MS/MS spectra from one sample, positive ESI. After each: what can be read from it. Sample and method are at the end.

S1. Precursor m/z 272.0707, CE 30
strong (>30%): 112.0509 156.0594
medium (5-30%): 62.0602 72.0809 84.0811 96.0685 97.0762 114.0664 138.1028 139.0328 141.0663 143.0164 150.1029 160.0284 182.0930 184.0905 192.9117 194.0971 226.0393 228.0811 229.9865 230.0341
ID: Likely formula C10H13N3O4S ([M+H]+, ion C10H14N3O4S+). This scan alone may not settle the call. Estimated probability 0.76.
Peak assignments: 62.0602: C2H8NO+; 72.0809: C4H10N+ (loss of C6H4N2O4S); 84.0811: C5H10N+ (loss of C5H4N2O4S); 97.0762: C5H9N2+ (loss of C5H5NO4S); 112.0509: C4H6N3O+ (loss of C6H8O3S); 114.0664: C4H8N3O+ (loss of C6H6O3S); 138.1028: C7H12N3+ (loss of C3H2O4S); 139.0328: C6H7N2S+ (loss of C4H7NO4); 141.0663: C6H9N2O2+ (loss of C4H5NO2S); 143.0164: C6H7O2S+ (loss of C4H7N3O2); 150.1029: C8H12N3+ (loss of C2H2O4S); 156.0594: C6H10N3S+ (loss of C4H4O4); 182.0930: C8H12N3O2+ (loss of C2H2O2S); 184.0905: C8H14N3S+ (loss of C2O4); 228.0811: C9H14N3O2S+ (loss of CO2)

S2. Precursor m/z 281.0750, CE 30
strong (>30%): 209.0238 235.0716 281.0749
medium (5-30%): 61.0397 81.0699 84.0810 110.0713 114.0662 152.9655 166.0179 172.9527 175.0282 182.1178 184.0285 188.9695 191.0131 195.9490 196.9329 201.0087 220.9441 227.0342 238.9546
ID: Small ions: 114.0662 C4H8N3O+, 110.0713 C5H8N3+, 84.0810 C5H10N+, 81.0699 C6H9+. Possible markers: 110.0713 (histidine immonium), 84.0810 (lysine or pipecolate immonium).

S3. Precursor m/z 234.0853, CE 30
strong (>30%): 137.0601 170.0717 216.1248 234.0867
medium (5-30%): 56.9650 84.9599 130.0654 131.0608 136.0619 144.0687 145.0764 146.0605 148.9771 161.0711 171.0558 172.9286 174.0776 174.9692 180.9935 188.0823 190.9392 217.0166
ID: Small ions: 174.0776 C8H8N5+, 137.0601 C8H9O2+.

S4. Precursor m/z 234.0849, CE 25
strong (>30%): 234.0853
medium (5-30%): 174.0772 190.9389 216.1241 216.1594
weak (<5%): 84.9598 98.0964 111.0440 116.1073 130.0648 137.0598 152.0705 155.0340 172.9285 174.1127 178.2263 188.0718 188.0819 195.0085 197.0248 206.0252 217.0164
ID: Small ions: 174.0772 C8H8N5+, 155.0340 C7H7O4+, 152.0705 C8H10NO2+, 111.0440 C6H7O2+, 98.0964 C6H12N+.

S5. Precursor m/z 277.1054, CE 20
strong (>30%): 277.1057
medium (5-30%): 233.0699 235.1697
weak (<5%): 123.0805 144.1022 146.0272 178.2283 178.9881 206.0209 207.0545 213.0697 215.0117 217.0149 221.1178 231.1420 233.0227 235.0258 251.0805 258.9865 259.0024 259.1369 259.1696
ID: Small ions: 144.1022 C7H14NO2+, 123.0805 C8H11O+.

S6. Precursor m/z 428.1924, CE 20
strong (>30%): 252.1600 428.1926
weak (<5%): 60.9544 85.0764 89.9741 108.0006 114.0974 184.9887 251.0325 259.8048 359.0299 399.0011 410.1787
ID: Ion formula probably C20H30NO9+. Class: Organooxygen compounds. This scan alone may not settle the call. Estimated probability 0.78.
Peak assignments: 252.1600: C14H22NO3+ (loss of C6H8O6); 428.1926: C20H30NO9+ (precursor)

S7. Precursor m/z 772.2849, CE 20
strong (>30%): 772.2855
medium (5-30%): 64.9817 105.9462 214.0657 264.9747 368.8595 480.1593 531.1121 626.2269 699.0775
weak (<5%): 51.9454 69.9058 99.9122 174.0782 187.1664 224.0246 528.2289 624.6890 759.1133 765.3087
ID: Mass differences fit C6H10O4 to 626.2269. Small ions: 174.0782 C8H8N5+.

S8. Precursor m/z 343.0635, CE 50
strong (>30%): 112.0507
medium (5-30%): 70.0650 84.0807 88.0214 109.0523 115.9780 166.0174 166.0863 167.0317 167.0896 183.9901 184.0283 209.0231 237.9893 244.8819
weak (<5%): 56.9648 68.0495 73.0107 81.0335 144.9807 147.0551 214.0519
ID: Mass differences fit C6H8O6 to 167.0317. Small ions: 112.0507 C4H6N3O+, 84.0807 C5H10N+, 70.0650 C4H8N+.

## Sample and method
Organism listed for the study: Homo sapiens
Project: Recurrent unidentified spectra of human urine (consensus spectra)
